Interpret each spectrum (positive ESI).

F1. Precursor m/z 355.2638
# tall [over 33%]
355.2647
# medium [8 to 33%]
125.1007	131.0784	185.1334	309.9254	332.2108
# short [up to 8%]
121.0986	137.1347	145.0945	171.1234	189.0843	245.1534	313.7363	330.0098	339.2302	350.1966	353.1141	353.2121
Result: Ion formula C24H35O2+; adduct and structure open. A better scan would help confirm this. It comes off at 4.0 min.

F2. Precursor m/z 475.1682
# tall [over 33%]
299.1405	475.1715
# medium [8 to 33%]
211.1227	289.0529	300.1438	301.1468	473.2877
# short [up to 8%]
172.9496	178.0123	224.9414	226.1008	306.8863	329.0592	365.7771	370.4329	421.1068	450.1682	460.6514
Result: Formula candidates: C18H27N4O11+, score 0.08. It comes off at 3.6 min.

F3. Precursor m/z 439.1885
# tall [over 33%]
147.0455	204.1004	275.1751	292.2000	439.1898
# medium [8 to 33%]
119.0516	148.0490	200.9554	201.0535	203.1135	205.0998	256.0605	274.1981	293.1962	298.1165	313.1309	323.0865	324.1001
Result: Ion formula probably C24H27N2O6+. A better scan would help confirm this. It comes off at 2.7 min.

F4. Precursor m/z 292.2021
# tall [over 33%]
147.0449 [C9H7O2+]	204.1034 [C12H14NO2+ loss of C4H12N2]	292.2017 [C16H26N3O2+ (precursor)]
# medium [8 to 33%]
119.0482	148.0512	158.0807	205.1086	221.1273 [C12H17N2O2+ loss of C4H9N]	245.1105	272.8948	283.0901
# short [up to 8%]
137.0884	173.0102	220.0194	222.1343	223.0098	271.0051	275.1851
Result: C16H26N3O2+; most likely C16H25N3O2 as [M+H]+. No structure assigned. Confidence 0.81. It comes off at 2.8 min.
Chance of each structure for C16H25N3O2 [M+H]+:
- NCCCCNCCCNC(=O)C=Cc1ccc(O)cc1 (in silico), p=8%
- p-Coumaroyl spermidine, NCCCNCCCCNC(=O)C=Cc1ccc(O)cc1, p=8%
- NCCCCNCCCNC(=O)C=Cc1cccc(O)c1 (in silico), p=4%
- none of these, p=80%

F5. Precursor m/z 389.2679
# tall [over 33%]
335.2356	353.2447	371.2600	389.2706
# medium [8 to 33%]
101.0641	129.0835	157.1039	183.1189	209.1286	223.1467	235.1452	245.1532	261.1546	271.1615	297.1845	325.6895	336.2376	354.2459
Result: C24H37O4+; most likely C24H36O4 as [M+H]+. No structure assigned. It comes off at 4.2 min.

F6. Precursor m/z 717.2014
# tall [over 33%]
409.0912	410.0959
# medium [8 to 33%]
204.0879	261.1283 [C19H17O+]	315.0486	316.0542	571.1414 [C26H28NaO13+]	572.1384
# short [up to 8%]
242.0094	407.0531	526.6164	551.4742	622.0302	648.1958	660.1157	678.9500	714.1197	717.2039
Result: Ion formula probably C32H38NaO17+. Confidence 0.56. It comes off at 3.1 min.

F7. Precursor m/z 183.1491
# tall [over 33%]
156.1379 [C9H18NO+ loss of HCN]	183.1489 [C10H19N2O+ (precursor)]
# medium [8 to 33%]
159.9707
# short [up to 8%]
85.0632	86.0684	113.9634	135.0104	140.9935	157.1401	176.9790
Result: C10H19N2O+; most likely C10H18N2O as [M+H]+. No structure assigned. A better scan would help confirm this. Confidence 0.87. It comes off at 3.0 min.

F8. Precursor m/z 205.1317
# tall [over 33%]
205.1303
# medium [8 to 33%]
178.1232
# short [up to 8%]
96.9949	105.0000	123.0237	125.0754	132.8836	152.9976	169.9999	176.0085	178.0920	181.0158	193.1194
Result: Ion formula C10H18N2NaO+; adduct and structure open. A better scan would help confirm this. It comes off at 3.0 min.

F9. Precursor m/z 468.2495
# tall [over 33%]
177.0546 [C10H9O3+]	468.2497 [C26H34N3O5+ (precursor)]
# medium [8 to 33%]
145.0293 [C9H5O2+]	147.0437 [C9H7O2+]	204.1024 [C12H14NO2+]	234.1117 [C13H16NO3+]	292.2021 [C16H26N3O2+]	322.2147
# short [up to 8%]
119.0506	149.0595 [C9H9O2+]	178.0582	205.1087	221.1259	274.1888	293.2048	304.2047 [C22H26N+]	305.1961	323.2122 [C21H27N2O+]
Result: Tentatively COc1cc(C=CC(=O)NCCCCN(CCCN)C(=O)C=Cc2ccc(O)cc2)ccc1O or a related isomer (C26H33N3O5, [M+H]+). Likely class: Cinnamic acids and derivatives. Confidence 0.52. It comes off at 2.8 min.
Chance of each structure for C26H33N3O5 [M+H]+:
- COc1cc(C=CC(=O)NCCCCN(CCCN)C(=O)C=Cc2ccc(O)cc2)ccc1O, p=12%
- COc1cc(C=CC(=O)NCCCCNCCCNC(=O)C=Cc2ccc(O)cc2)ccc1O, p=11%
- COc1cc(C=CC(=O)N(CCCCN)CCCNC(=O)C=Cc2ccc(O)cc2)ccc1O, p=10%
- COc1cc(C=CC(=O)NCCCNCCCCNC(=O)C=Cc2ccc(O)cc2)ccc1O, p=5%
- none of these, p=62%

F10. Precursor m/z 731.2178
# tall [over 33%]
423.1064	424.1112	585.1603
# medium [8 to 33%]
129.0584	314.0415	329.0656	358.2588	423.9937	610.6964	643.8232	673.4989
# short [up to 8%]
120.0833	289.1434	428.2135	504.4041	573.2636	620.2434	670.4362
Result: Ion formula probably C33H40NaO17+. Confidence 0.55. It comes off at 3.3 min.

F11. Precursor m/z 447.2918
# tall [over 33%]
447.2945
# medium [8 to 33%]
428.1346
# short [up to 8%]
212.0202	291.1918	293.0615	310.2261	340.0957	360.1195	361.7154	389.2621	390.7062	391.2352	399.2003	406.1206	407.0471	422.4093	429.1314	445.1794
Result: Ion formula probably C21H44NaO8+. Another ion of the same compound would help confirm this. It comes off at 3.9 min.

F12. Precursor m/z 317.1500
# tall [over 33%]
149.0594 [C9H9O2+]	299.1403 [C17H19N2O3+ loss of H2O]
# medium [8 to 33%]
150.0617	210.0916 [C14H12NO+]	212.1424 [C15H18N+]	239.1181 [C15H15N2O+ loss of C2H6O3]	271.1425 [C16H19N2O2+ loss of CH2O2]	278.7024	285.1227 [C16H17N2O3+ loss of CH4O]	300.1404
# short [up to 8%]
136.1264	161.1310	197.0649	211.1211	224.1178	241.1272	250.9393	254.0997
Result: C17H21N2O4+; most likely C17H20N2O4 as [M+H]+. No structure assigned. Confidence 0.82. It comes off at 3.7 min.

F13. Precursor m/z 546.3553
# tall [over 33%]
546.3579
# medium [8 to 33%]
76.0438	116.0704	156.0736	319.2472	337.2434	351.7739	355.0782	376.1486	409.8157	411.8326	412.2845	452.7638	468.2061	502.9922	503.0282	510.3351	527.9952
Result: Ion formula C30H48N3O6+; adduct and structure open. A better scan would help confirm this. It comes off at 3.7 min.

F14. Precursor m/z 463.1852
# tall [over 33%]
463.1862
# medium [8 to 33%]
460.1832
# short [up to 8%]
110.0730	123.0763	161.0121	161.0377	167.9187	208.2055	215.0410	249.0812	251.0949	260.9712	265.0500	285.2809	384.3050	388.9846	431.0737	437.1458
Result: Ion formula probably C24H28N2NaO6+. A better scan would help confirm this. It comes off at 3.5 min.

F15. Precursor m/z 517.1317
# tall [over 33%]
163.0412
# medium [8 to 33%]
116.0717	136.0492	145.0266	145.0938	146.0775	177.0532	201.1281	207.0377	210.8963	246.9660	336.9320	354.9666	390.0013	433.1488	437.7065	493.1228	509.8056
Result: Ion formula C25H25O12+; adduct and structure open. A better scan would help confirm this. Much of the strong signal is not assigned to this ion. It comes off at 3.1 min.

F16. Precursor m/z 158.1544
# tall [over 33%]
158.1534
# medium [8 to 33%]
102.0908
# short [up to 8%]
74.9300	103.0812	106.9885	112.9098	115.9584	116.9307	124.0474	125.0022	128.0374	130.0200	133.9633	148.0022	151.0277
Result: C9H20NO+; most likely C9H19NO as [M+H]+. No structure assigned. It comes off at 4.2 min.

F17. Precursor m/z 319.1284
# tall [over 33%]
228.1007 [C14H14NO2+ loss of C2H5NO3]	256.0986 [C15H14NO3+ loss of CH5NO2]	274.1073 [C15H16NO4+ loss of CH3NO]	302.1010 [C16H16NO5+ loss of NH3]
# medium [8 to 33%]
130.0810	153.0774	166.0446	172.0838	188.0735	200.1068 [C13H14NO+]	214.0490 [C12H8NO3+]	214.0830	257.1019	283.9678	284.0829	291.0735	303.1066	319.1253 [C16H19N2O5+ (precursor)]
Result: Ion formula probably C16H19N2O5+. A better scan would help confirm this. Confidence 0.62. It comes off at 3.2 min.

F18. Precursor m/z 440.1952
# tall [over 33%]
177.0548 [C10H9O3+]
# medium [8 to 33%]
195.0279 [C9H7O5+]	247.1383	306.0687	308.0686	317.9973	323.0954	357.2425	384.9711	387.8796	399.0863
# short [up to 8%]
161.9833	213.0102	263.0678	298.1176	298.9848	401.2990	426.1004
Result: Ion formula probably C21H30NO9+. A better scan would help confirm this. Confidence 0.66. It comes off at 3.8 min.

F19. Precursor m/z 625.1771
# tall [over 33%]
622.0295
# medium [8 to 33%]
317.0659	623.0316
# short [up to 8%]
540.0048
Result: Ion formula C28H33O16+; adduct and structure open. Much of the strong signal is not assigned to this ion. It comes off at 2.9 min.

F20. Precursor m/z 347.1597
# tall [over 33%]
241.0989 [C14H13N2O2+]	283.1100 [C16H15N2O3+ loss of C2H8O2]	301.1204 [C16H17N2O4+ loss of C2H6O]
# medium [8 to 33%]
139.0915	169.0804	171.0648 [C8H11O4+]	198.0773 [C9H12NO4+]	210.0868	212.0941	213.0994	227.0817 [C13H11N2O2+]	239.0819	242.0570	255.1128 [C15H15N2O2+ loss of C3H8O3]	289.0220	302.1259	337.0750	345.0937
Result: Ion formula probably C18H23N2O5+. A better scan would help confirm this. Confidence 0.77. It comes off at 3.3 min.

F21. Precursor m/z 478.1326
# tall [over 33%]
302.1034 [C16H16NO5+]	478.1328 [C22H24NO11+ (precursor)]
# medium [8 to 33%]
136.0737	147.0461	256.0977 [C15H14NO3+]	285.0967 [C13H17O7+]	302.0681 [C15H12NO6+]	303.1101	317.1027 [C17H17O6+]
# short [up to 8%]
85.0273 [C4H5O2+]	171.0693	187.0952 [C9H15O4+]	214.0931 [C6H16NO7+]	246.1175	318.0402	412.0680 [C20H14NO9+ loss of C2H10O2]	415.0001	433.6762
Result: Ion formula probably C22H24NO11+. A better scan would help confirm this. Confidence 0.71. It comes off at 2.9 min.

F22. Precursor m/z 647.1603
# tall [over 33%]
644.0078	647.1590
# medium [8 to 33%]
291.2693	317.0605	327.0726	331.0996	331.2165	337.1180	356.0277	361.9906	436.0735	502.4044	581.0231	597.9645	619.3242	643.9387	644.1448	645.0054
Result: Ion formula probably C28H32NaO16+. It comes off at 2.9 min.

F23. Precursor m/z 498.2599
# tall [over 33%]
145.0287 [C9H5O2+]	177.0548 [C10H9O3+]	322.2135 [C17H28N3O3+]	498.2591 [C27H36N3O6+ (precursor)]
# medium [8 to 33%]
178.0594	234.1066	242.0795 [C14H12NO3+]	323.2177
# short [up to 8%]
130.1153	147.0413 [C4H7N2O4+]	205.1072 [C9H17O5+]	253.8336	283.1447 [C17H19N2O2+]	295.0209	304.8403	334.8984	495.2781	496.2738
Result: Likely Di-feruloyl-spermidine, COc1cc(C=CC(=O)NCCCCNCCCNC(=O)C=Cc2ccc(O)c(OC)c2)ccc1O or a close isomer (C27H35N3O6, [M+H]+). Confidence 0.74. It comes off at 2.9 min.
Chance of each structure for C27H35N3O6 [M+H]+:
- Di-feruloyl-spermidine, COc1cc(C=CC(=O)NCCCCNCCCNC(=O)C=Cc2ccc(O)c(OC)c2)ccc1O, p=45%
- COc1cc(C=CC(=O)NCCCCN(CCCN)C(=O)C=Cc2ccc(O)c(OC)c2)ccc1O, p=16%
- COc1cc(C=CC(=O)NCCCN(CCCCN)C(=O)C=Cc2ccc(O)c(OC)c2)ccc1O, p=7%
- COc1cc(C=CC(=O)N(CCCCNCCCN)C(=O)C=Cc2ccc(O)c(OC)c2)ccc1O, p=5%
- none of these, p=27%

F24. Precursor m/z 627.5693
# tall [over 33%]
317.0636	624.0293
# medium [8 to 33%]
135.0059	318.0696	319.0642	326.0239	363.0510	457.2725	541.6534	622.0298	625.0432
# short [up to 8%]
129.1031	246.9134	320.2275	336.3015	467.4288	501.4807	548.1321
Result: Low-mass fragments fit 129.1031 C6H13N2O+. It comes off at 2.9 min.

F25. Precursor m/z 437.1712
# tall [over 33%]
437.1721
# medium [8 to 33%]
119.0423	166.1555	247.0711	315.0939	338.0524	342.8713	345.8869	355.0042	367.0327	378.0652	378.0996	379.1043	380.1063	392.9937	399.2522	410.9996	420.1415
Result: Ion formula probably C24H25N2O6+. A better scan would help confirm this. It comes off at 3.2 min.

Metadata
Organism or sample type: Homo sapiens
Instrument: impact
Sample: time: day 12; clinical group: healthy; extract: ethanol-water (9:1); method: C18 reverse phase, ESI positive, Maxis Impact HD; material: feces
Data set: Malawi Legume Study
Tags: Stool, metabolomics
